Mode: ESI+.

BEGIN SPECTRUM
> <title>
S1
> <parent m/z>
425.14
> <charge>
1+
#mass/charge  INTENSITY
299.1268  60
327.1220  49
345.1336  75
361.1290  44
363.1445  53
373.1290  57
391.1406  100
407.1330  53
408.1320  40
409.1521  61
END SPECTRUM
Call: No annotation. tR 239 s.

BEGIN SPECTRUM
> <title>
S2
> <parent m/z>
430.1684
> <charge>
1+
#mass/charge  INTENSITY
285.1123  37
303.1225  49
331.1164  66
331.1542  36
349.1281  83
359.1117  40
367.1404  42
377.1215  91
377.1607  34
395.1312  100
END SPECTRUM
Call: No confident match or formula. tR 239 s.

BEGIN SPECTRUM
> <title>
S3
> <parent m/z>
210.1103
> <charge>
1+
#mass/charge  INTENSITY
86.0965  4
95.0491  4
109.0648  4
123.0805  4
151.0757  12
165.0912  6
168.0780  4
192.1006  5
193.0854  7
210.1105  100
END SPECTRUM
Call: By mass alone: 86.0965 C5H12N+. tR 240 s.

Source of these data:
Source given for the study: environmental samples
Acquired on: Q Exactive
Study design: Non-targeted LC-MS/MS of solid-phase (PPL) extracted dissolved organic matter from marine water sampled in a bay. The runs are samples of different extraction volumes plus many blanks; no treatment comparison is designed.
Preparation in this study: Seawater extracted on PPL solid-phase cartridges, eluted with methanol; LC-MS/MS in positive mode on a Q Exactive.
Method: positive mode
Material: seawater dissolved organic matter
Extract: PPL solid-phase extraction
Study: Marine DOM Hawaii K-Bay Survey
Repository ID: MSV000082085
